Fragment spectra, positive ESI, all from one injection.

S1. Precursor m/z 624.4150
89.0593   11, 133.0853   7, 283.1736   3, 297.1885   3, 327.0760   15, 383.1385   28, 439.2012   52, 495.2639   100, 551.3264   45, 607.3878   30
Ion formula probably C38H59NO4P+. Retention 728 s.
Chance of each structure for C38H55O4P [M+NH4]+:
- CC(C)(C)c1ccc(OP(=O)(Oc2ccc(C(C)(C)C)cc2C(C)(C)C)Oc2ccc(C(C)(C)C)cc2C(C)(C)C)cc1 (in silico), p=17%
- not listed, p=83%
Annotated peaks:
- m/z 327.0760 C18H16O4P+
- m/z 383.1385 C22H24O4P+
- m/z 439.2012 C26H32O4P+
- m/z 495.2639 C30H40O4P+
- m/z 551.3264 C34H48O4P+ (loss of C4H11N)
- m/z 607.3878 C38H56O4P+ (loss of NH3)

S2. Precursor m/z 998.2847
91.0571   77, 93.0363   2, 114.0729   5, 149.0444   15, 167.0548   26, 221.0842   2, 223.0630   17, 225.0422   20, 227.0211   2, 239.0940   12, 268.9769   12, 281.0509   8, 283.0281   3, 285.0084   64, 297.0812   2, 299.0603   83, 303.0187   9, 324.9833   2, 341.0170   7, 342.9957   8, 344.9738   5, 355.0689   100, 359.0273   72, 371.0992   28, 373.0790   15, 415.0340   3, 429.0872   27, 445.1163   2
Likely siloxane background ion. Retention 739 s.

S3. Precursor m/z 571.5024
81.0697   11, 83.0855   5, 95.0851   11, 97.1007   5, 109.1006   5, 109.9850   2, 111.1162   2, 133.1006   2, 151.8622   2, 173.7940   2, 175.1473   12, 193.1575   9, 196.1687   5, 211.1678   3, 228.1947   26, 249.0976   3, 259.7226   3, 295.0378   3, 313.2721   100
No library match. Candidate ion formulas, none certain: C33H67N2O5+, score 0.56. If C33H67N2O5+: fragments: 313.2721 C19H37O3+, 228.1947 C13H26NO2+, 196.1687 C12H22NO+, 193.1575 C13H21O+, 175.1473 C13H19+, 109.1006 C8H13+, 97.1007 C7H13+, 95.0851 C7H11+, 83.0855 C6H11+, 81.0697 C6H9+. Retention 760 s.

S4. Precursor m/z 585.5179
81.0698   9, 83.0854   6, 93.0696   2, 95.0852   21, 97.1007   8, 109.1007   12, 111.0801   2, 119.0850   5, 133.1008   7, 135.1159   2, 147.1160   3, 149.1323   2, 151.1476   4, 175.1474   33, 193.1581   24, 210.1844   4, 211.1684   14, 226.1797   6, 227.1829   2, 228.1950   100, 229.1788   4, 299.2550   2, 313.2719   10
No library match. Candidate ion formulas, none certain: C34H69N2O5+, score 0.67. If C34H69N2O5+: assigned ions: 313.2719 C19H37O3+, 228.1950 C13H26NO2+, 226.1797 C13H24NO2+, 211.1684 C13H23O2+, 193.1581 C13H21O+, 175.1474 C13H19+, 151.1476 C11H19+, 133.1008 C10H13+, 119.0850 C9H11+, 109.1007 C8H13+, 97.1007 C7H13+, 95.0852 C7H11+, 83.0854 C6H11+, 81.0698 C6H9+. Retention 761 s.

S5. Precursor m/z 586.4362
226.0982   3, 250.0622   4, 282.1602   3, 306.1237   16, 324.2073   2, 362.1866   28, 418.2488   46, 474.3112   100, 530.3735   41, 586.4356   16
C36H61NO3P+; most likely C36H60NO3P as [M+H]+. No structure assigned. Retention 767 s.
Chance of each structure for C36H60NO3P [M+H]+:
- CCCCN(CCCC)P(=O)(Oc1ccc(C(C)(C)C)cc1C(C)(C)C)Oc1ccc(C(C)(C)C)cc1C(C)(C)C (in silico), p=11%
- CC(C)(C)c1cc(C(C)(C)C)c(OP(N)(=O)Oc2c(C(C)(C)C)cc(C(C)(C)C)cc2C(C)(C)C)c(C(C)(C)C)c1 (in silico), p=3%
- not listed, p=86%
Annotated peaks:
- m/z 250.0622 C12H13NO3P+
- m/z 306.1237 C16H21NO3P+
- m/z 362.1866 C20H29NO3P+
- m/z 418.2488 C24H37NO3P+
- m/z 474.3112 C28H45NO3P+
- m/z 530.3735 C32H53NO3P+ (loss of C4H8)
- m/z 586.4356 precursor

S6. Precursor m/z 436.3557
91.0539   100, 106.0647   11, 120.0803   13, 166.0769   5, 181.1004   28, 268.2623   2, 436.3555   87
Tentatively N,N-dibenzylhexadecanamide, CCCCCCCCCCCCCCCC(=O)N(Cc1ccccc1)Cc1ccccc1 or a related isomer (C30H45NO, [M+H]+). Retention 772 s.
Chance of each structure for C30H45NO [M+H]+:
- N,N-dibenzylhexadecanamide, CCCCCCCCCCCCCCCC(=O)N(Cc1ccccc1)Cc1ccccc1, p=68%
- not listed, p=32%
Annotated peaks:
- m/z 91.0539 C7H7+
- m/z 106.0647 C7H8N+
- m/z 120.0803 C8H10N+
- m/z 181.1004 C14H13+
- m/z 436.3555 precursor

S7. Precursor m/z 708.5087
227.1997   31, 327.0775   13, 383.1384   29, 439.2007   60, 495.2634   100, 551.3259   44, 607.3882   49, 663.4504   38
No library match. Candidate ion formulas, none certain: C44H71NO4P+, score 0.09. Losses from the precursor: C2H7N to 663.4504. Retention 780 s.

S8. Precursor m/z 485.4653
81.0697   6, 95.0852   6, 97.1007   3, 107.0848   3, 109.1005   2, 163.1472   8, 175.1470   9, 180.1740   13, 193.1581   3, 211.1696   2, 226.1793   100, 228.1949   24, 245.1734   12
Ion formula probably C29H61N2O3+. Retention 782 s.
Annotated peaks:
- m/z 81.0697 C6H9+
- m/z 95.0852 C7H11+
- m/z 163.1472 C12H19+
- m/z 175.1470 C13H19+
- m/z 180.1740 C12H22N+
- m/z 226.1793 C13H24NO2+
- m/z 228.1949 C13H26NO2+

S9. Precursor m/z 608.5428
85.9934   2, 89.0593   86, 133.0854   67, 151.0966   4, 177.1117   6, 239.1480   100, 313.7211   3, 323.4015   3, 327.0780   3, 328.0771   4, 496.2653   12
Ion formula probably C34H74NO7+. Retention 783 s.
Chance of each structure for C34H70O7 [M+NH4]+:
- CCCCCCCCCCCCCCCCCCCCCCOCCOCCOCCOCCOCCOCCO (in silico), p=8%
- CCCCCCCCCCCCCCCCCCCCCCC(O)COCCOCCOCCOCCOCCO (in silico), p=3%
- not listed, p=89%
Annotated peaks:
- m/z 151.0966 C6H15O4+
- m/z 239.1480 C10H23O6+

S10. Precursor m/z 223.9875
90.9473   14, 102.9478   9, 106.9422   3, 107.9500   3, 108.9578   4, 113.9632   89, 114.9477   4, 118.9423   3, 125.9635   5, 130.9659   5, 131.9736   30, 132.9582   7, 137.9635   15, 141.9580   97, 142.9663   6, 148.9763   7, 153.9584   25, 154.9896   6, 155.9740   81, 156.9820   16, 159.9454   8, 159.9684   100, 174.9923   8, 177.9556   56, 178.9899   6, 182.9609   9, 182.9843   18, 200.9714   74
Likely inorganic or metal-containing ion. Retention 785 s.

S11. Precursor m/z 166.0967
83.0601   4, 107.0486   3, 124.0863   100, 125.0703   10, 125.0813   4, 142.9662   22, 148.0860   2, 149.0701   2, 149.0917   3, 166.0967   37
C8H12N3O+; most likely C8H11N3O as [M+H]+. No structure assigned. Retention 785 s.
Chance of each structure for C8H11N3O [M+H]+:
- N-(2,5-dimethylpyrimidin-4-yl)acetamide, CC(=O)Nc1nc(C)ncc1C (in silico), p=8%
- N-(4,6-dimethylpyrimidin-2-yl)acetamide, CC(=O)Nc1nc(C)cc(C)n1, p=4%
- not listed, p=88%
Annotated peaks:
- m/z 83.0601 C4H7N2+ (loss of C4H5NO)
- m/z 124.0863 C6H10N3+ (loss of C2H2O)
- m/z 125.0703 C6H9N2O+ (loss of C2H3N)
- m/z 166.0967 precursor

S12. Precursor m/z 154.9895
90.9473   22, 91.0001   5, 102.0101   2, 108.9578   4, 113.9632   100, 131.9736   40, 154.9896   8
Likely inorganic or metal-containing ion. Retention 787 s.

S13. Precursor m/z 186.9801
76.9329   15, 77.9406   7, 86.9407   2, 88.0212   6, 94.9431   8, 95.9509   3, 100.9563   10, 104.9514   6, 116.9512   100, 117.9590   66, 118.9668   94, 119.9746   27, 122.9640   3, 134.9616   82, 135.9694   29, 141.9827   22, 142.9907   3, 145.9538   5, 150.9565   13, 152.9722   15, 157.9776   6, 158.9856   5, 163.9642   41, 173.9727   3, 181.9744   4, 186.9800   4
Likely inorganic or metal-containing ion. Retention 787 s.

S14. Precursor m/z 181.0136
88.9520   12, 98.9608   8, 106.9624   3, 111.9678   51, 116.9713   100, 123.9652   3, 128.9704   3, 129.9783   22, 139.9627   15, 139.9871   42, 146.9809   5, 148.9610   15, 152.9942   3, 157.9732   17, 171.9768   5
Likely inorganic or metal-containing ion. Retention 787 s.

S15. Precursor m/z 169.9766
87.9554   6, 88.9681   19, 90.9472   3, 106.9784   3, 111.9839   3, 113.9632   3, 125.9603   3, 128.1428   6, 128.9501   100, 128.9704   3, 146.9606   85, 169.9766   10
Likely inorganic or metal-containing ion. Retention 787 s.

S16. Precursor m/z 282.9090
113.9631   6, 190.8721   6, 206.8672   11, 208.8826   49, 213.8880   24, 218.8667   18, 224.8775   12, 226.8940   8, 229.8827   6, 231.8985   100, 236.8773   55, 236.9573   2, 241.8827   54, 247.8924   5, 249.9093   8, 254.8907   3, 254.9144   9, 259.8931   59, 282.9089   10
Likely inorganic or metal-containing ion. Retention 788 s.

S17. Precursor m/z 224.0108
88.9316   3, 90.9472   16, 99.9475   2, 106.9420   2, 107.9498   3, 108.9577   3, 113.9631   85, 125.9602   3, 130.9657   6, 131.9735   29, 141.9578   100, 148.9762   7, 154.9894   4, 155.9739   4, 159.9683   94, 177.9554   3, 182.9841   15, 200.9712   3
Likely inorganic or metal-containing ion. Retention 788 s.

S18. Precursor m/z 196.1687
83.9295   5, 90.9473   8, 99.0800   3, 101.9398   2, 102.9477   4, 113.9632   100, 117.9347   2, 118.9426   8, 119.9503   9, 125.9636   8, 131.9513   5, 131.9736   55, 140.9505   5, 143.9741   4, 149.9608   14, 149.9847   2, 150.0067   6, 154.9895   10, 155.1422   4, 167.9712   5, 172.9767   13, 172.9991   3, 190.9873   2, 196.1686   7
Likely inorganic or metal-containing ion. Retention 788 s.

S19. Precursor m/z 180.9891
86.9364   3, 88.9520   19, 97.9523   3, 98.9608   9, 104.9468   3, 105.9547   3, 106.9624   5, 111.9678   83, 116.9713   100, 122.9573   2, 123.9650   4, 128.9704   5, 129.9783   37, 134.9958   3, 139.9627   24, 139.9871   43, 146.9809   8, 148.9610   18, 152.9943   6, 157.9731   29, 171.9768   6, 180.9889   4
Likely inorganic or metal-containing ion. Retention 788 s.

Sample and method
Source given for the study: environmental samples
Instrument: Q Exactive
Setting: Amazon rain-forest soil
Extract: solid phase extraction (PPL), methanol
Material: soil dissolved organic matter
Method: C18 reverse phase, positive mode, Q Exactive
Dataset: Soil DOM
Tags: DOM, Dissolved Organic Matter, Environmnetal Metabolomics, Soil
